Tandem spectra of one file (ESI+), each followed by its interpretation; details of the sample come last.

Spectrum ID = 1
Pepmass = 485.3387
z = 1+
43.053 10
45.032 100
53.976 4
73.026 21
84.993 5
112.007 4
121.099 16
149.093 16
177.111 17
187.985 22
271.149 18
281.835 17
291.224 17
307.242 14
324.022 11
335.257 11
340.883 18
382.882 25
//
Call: Low-mass fragments fit 73.026 C3H5O2+, 45.032 C2H5O+, 43.053 C3H7+. Retention 21.8 min. CE 20.

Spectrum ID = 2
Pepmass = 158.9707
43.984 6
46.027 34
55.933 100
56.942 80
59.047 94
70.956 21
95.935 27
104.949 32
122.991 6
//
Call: Likely inorganic or metal-containing ion. A better scan would help confirm this. Retention 21.9 min. CE 20.

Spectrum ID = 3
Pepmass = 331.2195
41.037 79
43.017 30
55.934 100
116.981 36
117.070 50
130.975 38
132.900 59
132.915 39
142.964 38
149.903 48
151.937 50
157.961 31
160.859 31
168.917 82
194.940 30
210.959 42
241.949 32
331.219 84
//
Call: Low-mass fragments fit 43.017 C2H3O+, 41.037 C3H5+. Retention 21.8 min. CE 20.

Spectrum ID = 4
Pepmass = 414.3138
41.038 89 "C3H5+"
43.054 52 "C3H7+"
43.059 76
45.033 75 "C2H5O+"
57.069 49 "C4H9+"
69.069 72 "C5H9+"
89.058 100
116.060 30
121.063 37 "C8H9O+"
133.087 61
165.089 50 "C10H13O2+"
177.107 39
191.868 28
195.027 35
199.939 27
205.838 34
220.010 29
293.861 24
//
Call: Tentative composition C23H44NO5+. Another ion of the same compound would help confirm this. Retention 21.8 min. CE 20.

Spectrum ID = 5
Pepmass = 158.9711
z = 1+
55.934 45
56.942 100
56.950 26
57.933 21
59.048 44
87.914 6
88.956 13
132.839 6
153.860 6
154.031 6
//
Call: Likely inorganic or metal-containing ion. A better scan would help confirm this. Retention 21.8 min. CE 20.

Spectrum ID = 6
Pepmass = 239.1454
45.032 100 "C2H5O+"
56.940 11
57.069 14 "C4H9+"
70.958 10
72.058 2
133.084 14 "C6H13O3+"
133.844 2
135.943 8
159.192 2
164.984 9
199.988 2
//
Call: Likely formula C10H22O6 ([M+H]+, ion C10H23O6+). A better scan would help confirm this. Retention 21.9 min. CE 20.
Possible structures for C10H22O6 [M+H]+ (probability): pentaethylene glycol, OCCOCCOCCOCCOCCO: 46%; something else: 54%

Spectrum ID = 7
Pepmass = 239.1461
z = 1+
43.018 11 "C2H3O+"
45.033 100 "C2H5O+"
72.936 12
89.059 11 "C4H9O2+"
132.870 2
152.857 2
174.976 2
198.966 10
208.161 2
//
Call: Tentatively pentaethylene glycol, OCCOCCOCCOCCOCCO or a related isomer (C10H22O6, [M+H]+). Retention 21.8 min. CE 20.
Possible structures for C10H22O6 [M+H]+ (probability): pentaethylene glycol, OCCOCCOCCOCCOCCO: 25%; something else: 75%

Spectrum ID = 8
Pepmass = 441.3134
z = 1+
45.033 100 "C2H5O+"
46.036 12
71.085 28 "C5H11+"
81.067 19
88.990 3
101.092 3
133.082 13
165.090 16 "C10H13O2+"
166.071 3
175.003 10
191.104 12 "C12H15O2+"
193.123 22 "C12H17O2+"
271.147 16
290.885 12
302.015 13
315.181 31 "C16H27O6+"
322.922 20
379.859 16
//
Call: Tentative composition C25H45O6+. A better scan would help confirm this. Retention 21.8 min. CE 20.
Possible structures for C25H44O6 [M+H]+ (probability): CCCCCCCCCc1ccc(OCCOCCOCCOCCOCCO)cc1: 29%; something else: 71%

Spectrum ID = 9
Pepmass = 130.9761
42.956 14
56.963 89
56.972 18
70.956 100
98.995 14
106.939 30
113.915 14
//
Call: Likely inorganic or metal-containing ion. Retention 21.8 min. CE 20.

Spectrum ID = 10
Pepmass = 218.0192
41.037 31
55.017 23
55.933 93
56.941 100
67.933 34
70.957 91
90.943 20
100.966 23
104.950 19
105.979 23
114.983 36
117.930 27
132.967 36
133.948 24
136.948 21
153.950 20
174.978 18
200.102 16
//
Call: Likely inorganic or metal-containing ion. Retention 21.8 min. CE 20.

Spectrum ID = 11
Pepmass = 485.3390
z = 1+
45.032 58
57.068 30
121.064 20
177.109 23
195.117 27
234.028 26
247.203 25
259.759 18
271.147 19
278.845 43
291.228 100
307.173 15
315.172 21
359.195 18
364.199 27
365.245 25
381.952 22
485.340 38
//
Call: Low-mass fragments fit 57.068 C4H9+, 45.032 C2H5O+. Retention 21.8 min. CE 20.

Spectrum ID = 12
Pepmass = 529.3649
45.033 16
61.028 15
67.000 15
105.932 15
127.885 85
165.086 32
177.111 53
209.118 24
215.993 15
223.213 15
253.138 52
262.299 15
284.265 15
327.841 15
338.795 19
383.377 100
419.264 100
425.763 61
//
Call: Low-mass fragments fit 61.028 C2H5O2+, 45.033 C2H5O+. Retention 21.8 min. CE 20.

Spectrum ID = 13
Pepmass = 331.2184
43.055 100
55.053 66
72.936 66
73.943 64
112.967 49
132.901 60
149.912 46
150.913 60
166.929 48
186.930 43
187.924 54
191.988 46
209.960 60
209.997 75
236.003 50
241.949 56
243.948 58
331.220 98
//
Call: Low-mass fragments fit 55.053 C4H7+, 43.055 C3H7+. Retention 21.9 min. CE 20.

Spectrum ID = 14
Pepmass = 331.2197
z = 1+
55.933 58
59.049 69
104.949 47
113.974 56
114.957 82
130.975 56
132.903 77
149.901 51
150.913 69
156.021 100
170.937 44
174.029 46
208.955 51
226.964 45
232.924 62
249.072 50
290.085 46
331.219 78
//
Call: Low-mass fragments fit 59.049 C3H7O+. Retention 21.8 min. CE 20.

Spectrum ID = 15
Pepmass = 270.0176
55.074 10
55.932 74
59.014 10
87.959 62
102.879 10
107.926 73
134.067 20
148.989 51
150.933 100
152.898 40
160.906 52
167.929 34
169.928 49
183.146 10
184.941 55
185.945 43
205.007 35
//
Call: Likely inorganic or metal-containing ion. Retention 21.9 min. CE 20.

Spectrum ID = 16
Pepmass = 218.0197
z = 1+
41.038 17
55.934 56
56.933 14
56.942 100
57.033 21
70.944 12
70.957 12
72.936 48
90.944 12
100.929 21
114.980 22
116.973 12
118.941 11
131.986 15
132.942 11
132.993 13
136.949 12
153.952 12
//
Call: Likely inorganic or metal-containing ion. Retention 21.8 min. CE 20.

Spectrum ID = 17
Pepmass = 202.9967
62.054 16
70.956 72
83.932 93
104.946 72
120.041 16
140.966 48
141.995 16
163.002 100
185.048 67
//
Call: Likely inorganic or metal-containing ion. A better scan would help confirm this. Retention 21.8 min. CE 20.

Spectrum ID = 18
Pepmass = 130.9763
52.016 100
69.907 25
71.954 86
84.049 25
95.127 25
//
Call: Likely inorganic or metal-containing ion. A better scan would help confirm this. Retention 21.8 min. CE 20.

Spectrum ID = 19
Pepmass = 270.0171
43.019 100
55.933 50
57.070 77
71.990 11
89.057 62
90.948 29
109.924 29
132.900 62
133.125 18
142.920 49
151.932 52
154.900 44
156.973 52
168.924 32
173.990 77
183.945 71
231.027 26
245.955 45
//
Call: Low-mass fragments fit 57.070 C4H9+, 43.019 C2H3O+. The spectrum may be mixed. Retention 21.8 min. CE 20.

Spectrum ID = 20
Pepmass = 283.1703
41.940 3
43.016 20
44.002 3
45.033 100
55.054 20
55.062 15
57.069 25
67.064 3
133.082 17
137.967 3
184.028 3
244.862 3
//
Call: Low-mass fragments fit 57.069 C4H9+, 55.054 C4H7+, 45.033 C2H5O+. Retention 21.8 min. CE 20.

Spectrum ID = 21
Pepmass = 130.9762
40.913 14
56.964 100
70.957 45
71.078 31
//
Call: Likely inorganic or metal-containing ion. Retention 21.8 min. CE 20.

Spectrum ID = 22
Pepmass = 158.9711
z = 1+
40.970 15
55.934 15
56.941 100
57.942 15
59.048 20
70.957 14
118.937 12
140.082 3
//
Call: Likely inorganic or metal-containing ion. Retention 21.9 min. CE 20.

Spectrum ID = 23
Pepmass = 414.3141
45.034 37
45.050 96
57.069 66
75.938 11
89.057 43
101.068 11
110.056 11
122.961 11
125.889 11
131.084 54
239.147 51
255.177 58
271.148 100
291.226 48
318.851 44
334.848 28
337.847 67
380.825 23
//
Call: Tentative composition C23H44NO5+. Another ion of the same compound would help confirm this. Some main peaks are unassigned, so the spectrum may be mixed. The spectrum may be mixed. Retention 21.8 min. CE 20.

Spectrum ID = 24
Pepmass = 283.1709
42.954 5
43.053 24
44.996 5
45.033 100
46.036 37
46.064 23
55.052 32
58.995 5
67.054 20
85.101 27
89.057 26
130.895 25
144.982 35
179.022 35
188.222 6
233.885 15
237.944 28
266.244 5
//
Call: Low-mass fragments fit 85.101 C6H13+, 46.064 C2H8N+, 45.033 C2H5O+, 43.053 C3H7+. Retention 21.8 min. CE 20.

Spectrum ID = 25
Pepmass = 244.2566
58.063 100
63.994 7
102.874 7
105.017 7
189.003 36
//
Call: Unassigned. Retention 21.8 min. CE 20.

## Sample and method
Organism or sample type: Homo sapiens
MS platform: Bruker TIMS tof MS
Preparation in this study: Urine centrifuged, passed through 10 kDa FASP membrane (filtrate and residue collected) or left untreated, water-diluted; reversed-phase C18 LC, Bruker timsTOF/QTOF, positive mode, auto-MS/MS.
Material: urine
Extract: untreated raw urine
Sample: sample source: Urine; chromatography: Reversed phase; Bruker Intensity Solo 1.8 C18-2 (2.1 × 100 mm 1.8 μm 90 Å)
Project: Evaluation of FASP protocol for a mass spectrometry based multiomics analysis of urine sample
Accession: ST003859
